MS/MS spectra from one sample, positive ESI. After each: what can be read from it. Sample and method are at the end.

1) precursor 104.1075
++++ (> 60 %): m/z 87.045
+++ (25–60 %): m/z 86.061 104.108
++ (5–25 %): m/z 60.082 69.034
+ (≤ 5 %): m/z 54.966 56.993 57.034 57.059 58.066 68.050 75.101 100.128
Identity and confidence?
Ion formula C5H14NO+; adduct and structure open. Possibly formed in the source. Much of the strong signal is not assigned to this ion. The spectrum may be mixed. Eluted at 8.9 min. Energy setting: 35.

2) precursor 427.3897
++++ (> 60 %): m/z 90.056 [C3H8NO2+]
++ (5–25 %): m/z 70.066 [C4H8N+]
+ (≤ 5 %): m/z 69.071 83.086 97.102 102.055 127.087 135.117 136.062 141.066 [C6H9N2O2+] 159.077 321.316 329.194 338.342 [C22H44NO+ (loss of C3H7NO2)]
Best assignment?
A weak lead: FA 22:1 amide of alanine, C25H47NO3, [M+NH4]+. Eluted at 9.1 min. Energy setting: 35.

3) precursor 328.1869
++++ (> 60 %): m/z 70.066 [C4H8N+] 90.056 [C3H8NO2+] 239.139 [C12H19N2O3+ (loss of C3H7NO2)]
+++ (25–60 %): m/z 84.082 [C5H10N+] 127.087 [C6H11N2O+] 193.134 [C11H17N2O+ (loss of C4H9NO4)]
++ (5–25 %): m/z 110.072 [C5H8N3+] 112.087 [C5H10N3+] 129.018 [C5H5O4+ (loss of C10H21N3O)] 129.102 [C6H13N2O+ (loss of C9H13NO4)] 155.082 [C7H11N2O2+ (loss of C8H15NO3)] 194.082 [C10H12NO3+ (loss of C5H14N2O2)] 244.166 [C11H22N3O3+ (loss of C4H4O2)] 310.153 [C15H22N2O5+•]
Best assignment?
Tentative composition C15H26N3O5+. The call may need more than this one scan. Eluted at 9.1 min. Energy setting: 35.
Chance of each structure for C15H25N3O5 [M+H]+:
  12% CC(C)C(NC(=O)C1CC(O)CN1C(=O)C1CCCN1)C(=O)O (in silico)
  88% other

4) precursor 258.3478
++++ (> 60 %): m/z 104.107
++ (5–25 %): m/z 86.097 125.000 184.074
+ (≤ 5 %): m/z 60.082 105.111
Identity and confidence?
No confident formula. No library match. The spectrum may be mixed. Eluted at 8.9 min. Energy setting: 35.

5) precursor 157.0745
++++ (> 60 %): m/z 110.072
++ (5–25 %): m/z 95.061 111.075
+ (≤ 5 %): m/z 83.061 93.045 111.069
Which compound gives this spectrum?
Fragments with one fitting formula: 95.061 C5H7N2+. No confident formula. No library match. The spectrum may be mixed. Eluted at 8.9 min. Energy setting: 35.

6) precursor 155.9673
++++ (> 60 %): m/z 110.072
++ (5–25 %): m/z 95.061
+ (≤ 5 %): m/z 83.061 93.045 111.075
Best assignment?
No confident formula. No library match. The spectrum may be mixed. Eluted at 8.9 min. Energy setting: 35.

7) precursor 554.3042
++++ (> 60 %): m/z 70.066 [C4H8N+] 554.305 [C23H40N9O7+ (precursor)]
+++ (25–60 %): m/z 127.087 [C6H11N2O+] 155.082 [C7H11N2O2+] 255.145 312.167 [C13H22N5O4+]
++ (5–25 %): m/z 115.087 [C5H11N2O+] 158.093 [C6H12N3O2+] 175.119 [C6H15N4O2+] 208.108 [C10H14N3O2+] 212.140 [C10H18N3O2+] 215.114 [C8H15N4O3+] 226.119 [C10H16N3O3+] 537.278
What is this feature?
[M+H]+ of C23H39N9O7; a weak lead is CC(NC(=O)C1CCCN1C(=O)CN)C(=O)NCC(=O)N1CCCC1C(=O)NC(CCCN=C(N)N)C(=O)O or something close to it. Eluted at 8.9 min. Energy setting: 35.
Chance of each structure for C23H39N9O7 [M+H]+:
  15% CC(NC(=O)C1CCCN1C(=O)CN)C(=O)NCC(=O)N1CCCC1C(=O)NC(CCCN=C(N)N)C(=O)O
  85% other

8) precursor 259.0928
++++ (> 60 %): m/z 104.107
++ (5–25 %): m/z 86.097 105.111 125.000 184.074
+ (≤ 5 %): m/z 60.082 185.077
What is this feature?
Tentative composition C10H15N2O6+. This ion alone may not settle the call. The spectrum may be mixed. Eluted at 9.0 min. Energy setting: 35.

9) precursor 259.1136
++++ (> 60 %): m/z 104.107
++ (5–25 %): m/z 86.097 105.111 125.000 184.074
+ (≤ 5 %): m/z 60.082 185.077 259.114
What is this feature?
Ion formula C8H21NO6P+; adduct and structure open. The selected precursor is its M+1 isotope peak. Eluted at 9.0 min. Energy setting: 35.

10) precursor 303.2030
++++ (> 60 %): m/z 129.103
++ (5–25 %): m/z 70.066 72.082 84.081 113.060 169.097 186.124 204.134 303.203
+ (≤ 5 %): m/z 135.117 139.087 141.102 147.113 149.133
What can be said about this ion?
Fragments with one fitting formula: 169.097 C8H13N2O2+, 129.103 C6H13N2O+, 113.060 C6H9O2+, 84.081 C5H10N+, 72.082 C4H10N+, 70.066 C4H8N+. No confident formula. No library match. Eluted at 8.9 min. Energy setting: 35.

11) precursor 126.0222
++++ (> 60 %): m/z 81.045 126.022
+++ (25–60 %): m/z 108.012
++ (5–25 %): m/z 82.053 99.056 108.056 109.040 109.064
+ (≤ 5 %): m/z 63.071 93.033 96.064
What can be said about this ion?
Mass differences fit H2O to 108.012. No confident formula. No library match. Eluted at 8.9 min. Energy setting: 35.

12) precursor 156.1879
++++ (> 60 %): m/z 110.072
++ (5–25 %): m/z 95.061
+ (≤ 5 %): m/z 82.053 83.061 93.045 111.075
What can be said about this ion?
No confident formula. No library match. The spectrum may be mixed. Eluted at 8.9 min. Energy setting: 35.

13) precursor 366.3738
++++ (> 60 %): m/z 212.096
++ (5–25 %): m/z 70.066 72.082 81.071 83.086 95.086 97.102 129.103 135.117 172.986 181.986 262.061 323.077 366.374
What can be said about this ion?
Fragments with one fitting formula: 135.117 C10H15+, 129.103 C6H13N2O+, 97.102 C7H13+, 95.086 C7H11+, 83.086 C6H11+, 81.071 C6H9+, 72.082 C4H10N+. No confident formula. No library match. The spectrum may be mixed. Eluted at 9.0 min. Energy setting: 35.

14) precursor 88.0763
++++ (> 60 %): m/z 88.076 [C4H10NO+ (precursor)]
+ (≤ 5 %): m/z 70.066 [C4H8N+ (loss of H2O)] 72.045 [C3H6NO+ (loss of CH4)]
Which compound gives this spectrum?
Ion C4H10NO+, likely [M+H]+ of C4H9NO; structure open. Eluted at 8.9 min. Energy setting: 35.

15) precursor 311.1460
++++ (> 60 %): m/z 156.077 [C6H10N3O2+ (loss of C6H9N3O2)]
+++ (25–60 %): m/z 110.072 [C5H8N3+ histidine immonium] 136.076 [C8H10NO+ (loss of C4H9N5O3)]
++ (5–25 %): m/z 69.071 [C5H9+] 83.086 [C6H11+] 84.045 [C4H6NO+] 95.086 [C7H11+] 97.102 [C7H13+] 123.044 [C7H7O2+ (loss of C5H12N6O2)] 130.050 [C5H8NO3+ (loss of C7H11N5O)] 165.055 182.081 [C9H12NO3+ (loss of C3H7N5O)]
+ (≤ 5 %): m/z 70.066 [C4H8N+] 84.081 [C5H10N+]
What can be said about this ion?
Likely histidine, NC(Cc1c[nH]cn1)C(=O)O (C6H9N3O2, [2M+H]+). This ion alone may not settle the call. Eluted at 9.0 min. Energy setting: 35.

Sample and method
Organism or sample type: Bacteroides fragilis
Mass spectrometer: Thermo Q-Exactive HF
Time: 24 h
Treatment: 13C-labelled inulin tracer
Method: HILIC-HRMS
Strain: ATCC 25285
Material: microbial cells
Project: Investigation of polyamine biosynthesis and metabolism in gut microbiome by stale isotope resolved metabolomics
